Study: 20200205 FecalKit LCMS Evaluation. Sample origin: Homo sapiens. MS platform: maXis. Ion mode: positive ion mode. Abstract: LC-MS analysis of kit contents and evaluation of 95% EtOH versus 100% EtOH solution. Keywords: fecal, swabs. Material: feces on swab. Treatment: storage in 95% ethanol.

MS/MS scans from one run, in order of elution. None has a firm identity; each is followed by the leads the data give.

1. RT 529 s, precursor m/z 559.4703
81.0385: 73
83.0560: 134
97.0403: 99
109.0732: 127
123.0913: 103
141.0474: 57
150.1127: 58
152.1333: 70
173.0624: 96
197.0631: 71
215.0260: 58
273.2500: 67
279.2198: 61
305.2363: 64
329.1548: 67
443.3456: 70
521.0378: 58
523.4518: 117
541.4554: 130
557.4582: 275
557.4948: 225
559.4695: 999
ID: Losses from the precursor: H2O to 541.4554. By mass alone: 150.1127 C6H16NO3+, 123.0913 C7H11N2+, 97.0403 C4H5N2O+. No confident formula. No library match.

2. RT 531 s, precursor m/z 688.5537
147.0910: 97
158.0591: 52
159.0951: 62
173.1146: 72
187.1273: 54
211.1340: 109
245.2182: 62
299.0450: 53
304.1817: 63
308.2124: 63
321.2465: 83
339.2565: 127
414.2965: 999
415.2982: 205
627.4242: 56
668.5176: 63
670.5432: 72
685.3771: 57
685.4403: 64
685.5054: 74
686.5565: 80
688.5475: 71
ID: Best ion formula, uncertain: C42H74NO6+. (p = 0.80).
Peak assignments: 158.0591 C10H8NO+; 211.1340 C12H19O3+; 339.2565 C23H33NO+•; 670.5432 C42H72NO5+ loss of H2O; 688.5475 precursor

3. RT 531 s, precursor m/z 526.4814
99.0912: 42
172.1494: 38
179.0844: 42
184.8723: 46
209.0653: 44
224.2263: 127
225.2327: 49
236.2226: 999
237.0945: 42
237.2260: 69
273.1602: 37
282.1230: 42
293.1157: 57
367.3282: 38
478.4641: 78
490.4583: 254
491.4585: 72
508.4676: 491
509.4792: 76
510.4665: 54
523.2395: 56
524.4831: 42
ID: Losses from the precursor: H2O to 508.4676, 2 H2O to 490.4583. No confident formula. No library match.

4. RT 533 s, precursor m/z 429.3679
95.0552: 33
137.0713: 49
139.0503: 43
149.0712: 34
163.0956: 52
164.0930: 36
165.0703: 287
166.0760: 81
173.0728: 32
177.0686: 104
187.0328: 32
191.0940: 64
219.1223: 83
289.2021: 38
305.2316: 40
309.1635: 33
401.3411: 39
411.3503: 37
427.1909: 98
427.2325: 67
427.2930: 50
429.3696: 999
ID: By mass alone: 139.0503 C6H7N2O2+, 137.0713 C7H9N2O+. No confident formula. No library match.

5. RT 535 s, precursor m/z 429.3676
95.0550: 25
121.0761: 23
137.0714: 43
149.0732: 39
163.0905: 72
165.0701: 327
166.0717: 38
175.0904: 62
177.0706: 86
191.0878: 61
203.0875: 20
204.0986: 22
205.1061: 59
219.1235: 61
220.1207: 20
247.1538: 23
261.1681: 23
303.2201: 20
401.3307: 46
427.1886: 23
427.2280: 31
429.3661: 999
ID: By mass alone: 137.0714 C7H9N2O+, 121.0761 C7H9N2+. No confident formula. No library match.

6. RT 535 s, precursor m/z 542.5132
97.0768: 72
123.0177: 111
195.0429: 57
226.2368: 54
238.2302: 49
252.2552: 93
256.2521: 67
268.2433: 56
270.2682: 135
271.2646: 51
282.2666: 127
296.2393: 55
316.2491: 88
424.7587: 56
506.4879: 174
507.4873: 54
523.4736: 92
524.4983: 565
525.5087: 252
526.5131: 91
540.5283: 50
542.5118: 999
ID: Losses from the precursor: H2O to 524.4983, 2 H2O to 506.4879. By mass alone: 97.0768 C5H9N2+. No confident formula. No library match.

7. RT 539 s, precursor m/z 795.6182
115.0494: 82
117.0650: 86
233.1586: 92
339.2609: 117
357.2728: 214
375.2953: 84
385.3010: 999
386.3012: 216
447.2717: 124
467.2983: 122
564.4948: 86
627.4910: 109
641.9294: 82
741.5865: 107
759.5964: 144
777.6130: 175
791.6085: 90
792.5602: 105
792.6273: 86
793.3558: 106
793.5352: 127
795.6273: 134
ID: By mass alone: 117.0650 C4H9N2O2+, 115.0494 C4H7N2O2+. No confident formula. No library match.

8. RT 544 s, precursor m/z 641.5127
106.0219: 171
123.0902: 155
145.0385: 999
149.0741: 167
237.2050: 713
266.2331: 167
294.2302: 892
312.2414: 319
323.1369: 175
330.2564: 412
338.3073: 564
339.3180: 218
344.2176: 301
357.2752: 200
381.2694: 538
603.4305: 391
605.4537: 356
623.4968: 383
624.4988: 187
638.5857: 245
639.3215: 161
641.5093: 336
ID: Losses from the precursor: H2O to 623.4968. No confident formula. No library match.

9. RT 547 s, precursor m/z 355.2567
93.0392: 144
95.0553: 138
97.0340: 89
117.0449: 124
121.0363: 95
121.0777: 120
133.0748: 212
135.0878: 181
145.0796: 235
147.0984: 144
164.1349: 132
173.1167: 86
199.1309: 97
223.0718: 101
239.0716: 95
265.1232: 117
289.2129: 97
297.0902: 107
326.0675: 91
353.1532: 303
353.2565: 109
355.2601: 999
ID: By mass alone: 117.0449 C7H5N2+. No confident formula. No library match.

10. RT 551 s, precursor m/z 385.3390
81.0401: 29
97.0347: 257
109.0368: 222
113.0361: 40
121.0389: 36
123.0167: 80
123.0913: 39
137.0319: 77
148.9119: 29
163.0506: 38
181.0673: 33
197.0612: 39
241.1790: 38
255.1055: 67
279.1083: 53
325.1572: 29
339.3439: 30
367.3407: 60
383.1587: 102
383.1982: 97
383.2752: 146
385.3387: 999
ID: By mass alone: 123.0913 C7H11N2+. No confident formula. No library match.

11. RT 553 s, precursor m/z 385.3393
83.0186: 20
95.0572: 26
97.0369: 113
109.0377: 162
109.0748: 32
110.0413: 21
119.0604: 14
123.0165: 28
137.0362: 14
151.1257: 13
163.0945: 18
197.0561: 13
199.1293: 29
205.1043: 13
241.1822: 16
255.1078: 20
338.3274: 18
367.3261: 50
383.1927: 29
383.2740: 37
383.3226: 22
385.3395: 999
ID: Losses from the precursor: H2O to 367.3261. By mass alone: 119.0604 C7H7N2+. No confident formula. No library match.

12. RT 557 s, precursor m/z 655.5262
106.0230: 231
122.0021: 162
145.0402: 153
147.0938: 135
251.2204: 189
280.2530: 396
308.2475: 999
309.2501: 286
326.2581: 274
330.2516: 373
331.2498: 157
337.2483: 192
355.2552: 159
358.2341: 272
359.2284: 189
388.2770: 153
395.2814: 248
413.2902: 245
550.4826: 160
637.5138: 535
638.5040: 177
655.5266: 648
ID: Losses from the precursor: H2O to 637.5138. No confident formula. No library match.

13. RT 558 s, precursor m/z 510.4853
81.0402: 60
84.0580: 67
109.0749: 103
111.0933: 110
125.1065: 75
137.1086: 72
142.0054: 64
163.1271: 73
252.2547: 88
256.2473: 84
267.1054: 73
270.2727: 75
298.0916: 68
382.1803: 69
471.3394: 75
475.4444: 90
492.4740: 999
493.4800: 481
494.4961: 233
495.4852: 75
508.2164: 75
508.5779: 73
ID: Losses from the precursor: H2O to 492.4740. By mass alone: 125.1065 C7H13N2+. No confident formula. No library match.

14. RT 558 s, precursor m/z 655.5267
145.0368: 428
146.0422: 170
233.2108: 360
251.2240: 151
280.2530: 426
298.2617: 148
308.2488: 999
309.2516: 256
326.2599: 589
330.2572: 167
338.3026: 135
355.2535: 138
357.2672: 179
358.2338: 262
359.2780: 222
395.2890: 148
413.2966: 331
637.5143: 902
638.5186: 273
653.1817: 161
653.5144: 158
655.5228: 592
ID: Losses from the precursor: H2O to 637.5143. Tentative formulas, best first: C35H72N2NaO7+ (79% of fragment height). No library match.

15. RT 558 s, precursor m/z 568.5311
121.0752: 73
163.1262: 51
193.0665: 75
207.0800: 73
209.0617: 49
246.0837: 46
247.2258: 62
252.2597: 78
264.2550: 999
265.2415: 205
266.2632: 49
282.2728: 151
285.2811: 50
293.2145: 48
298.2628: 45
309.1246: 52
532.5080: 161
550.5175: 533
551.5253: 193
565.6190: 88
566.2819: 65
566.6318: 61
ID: Best ion formula, uncertain: C35H70NO4+.

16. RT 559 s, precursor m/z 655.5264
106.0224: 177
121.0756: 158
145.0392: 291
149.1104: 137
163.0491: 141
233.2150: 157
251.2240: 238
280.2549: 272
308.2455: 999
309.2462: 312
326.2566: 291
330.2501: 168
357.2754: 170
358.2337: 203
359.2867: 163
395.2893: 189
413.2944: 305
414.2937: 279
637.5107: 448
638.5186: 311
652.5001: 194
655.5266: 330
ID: Losses from the precursor: H2O to 637.5107. By mass alone: 121.0756 C7H9N2+. No confident formula. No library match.

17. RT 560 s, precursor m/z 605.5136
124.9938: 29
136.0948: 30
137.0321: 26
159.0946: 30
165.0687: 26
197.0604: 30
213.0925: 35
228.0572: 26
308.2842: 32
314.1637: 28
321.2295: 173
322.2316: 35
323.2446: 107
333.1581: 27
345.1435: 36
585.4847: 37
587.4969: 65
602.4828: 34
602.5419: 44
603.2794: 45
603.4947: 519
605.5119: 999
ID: Tentative formulas, best first: C33H69N2O7+ (56% of fragment height). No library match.

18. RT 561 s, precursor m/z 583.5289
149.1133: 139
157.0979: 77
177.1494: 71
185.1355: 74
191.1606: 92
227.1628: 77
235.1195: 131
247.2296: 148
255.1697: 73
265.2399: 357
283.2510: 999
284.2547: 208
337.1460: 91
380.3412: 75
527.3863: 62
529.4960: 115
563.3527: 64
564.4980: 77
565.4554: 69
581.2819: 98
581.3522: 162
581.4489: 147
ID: Losses from the precursor: 3 H2O to 529.4960. No confident formula. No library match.

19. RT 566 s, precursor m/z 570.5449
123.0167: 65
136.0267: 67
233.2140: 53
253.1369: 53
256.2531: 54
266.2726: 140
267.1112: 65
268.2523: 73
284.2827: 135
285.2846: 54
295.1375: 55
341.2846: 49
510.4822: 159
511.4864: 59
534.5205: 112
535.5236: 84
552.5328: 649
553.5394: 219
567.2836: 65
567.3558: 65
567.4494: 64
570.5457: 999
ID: Losses from the precursor: H2O to 552.5328, 2 H2O to 534.5205. No confident formula. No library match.

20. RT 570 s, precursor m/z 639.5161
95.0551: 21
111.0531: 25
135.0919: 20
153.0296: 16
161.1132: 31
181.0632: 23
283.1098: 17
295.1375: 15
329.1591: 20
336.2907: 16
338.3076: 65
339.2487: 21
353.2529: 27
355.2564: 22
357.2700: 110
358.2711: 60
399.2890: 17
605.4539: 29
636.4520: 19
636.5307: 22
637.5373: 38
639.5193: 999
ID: By mass alone: 153.0296 C6H5N2O3+, 135.0919 C8H11N2+. No confident formula. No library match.

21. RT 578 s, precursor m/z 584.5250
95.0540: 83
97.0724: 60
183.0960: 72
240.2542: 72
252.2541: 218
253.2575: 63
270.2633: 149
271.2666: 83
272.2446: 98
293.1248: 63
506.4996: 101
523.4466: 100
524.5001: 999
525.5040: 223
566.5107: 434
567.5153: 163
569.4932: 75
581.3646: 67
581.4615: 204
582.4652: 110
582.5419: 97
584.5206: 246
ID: Losses from the precursor: H2O to 566.5107, C2H4O2 to 524.5001. No confident formula. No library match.

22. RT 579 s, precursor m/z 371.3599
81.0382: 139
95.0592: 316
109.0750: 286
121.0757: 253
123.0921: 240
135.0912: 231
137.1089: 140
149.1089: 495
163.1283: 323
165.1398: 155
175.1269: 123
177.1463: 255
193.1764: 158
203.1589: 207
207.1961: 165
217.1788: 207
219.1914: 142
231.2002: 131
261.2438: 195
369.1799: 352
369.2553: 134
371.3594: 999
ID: By mass alone: 135.0912 C8H11N2+, 123.0921 C7H11N2+, 121.0757 C7H9N2+. No confident formula. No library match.
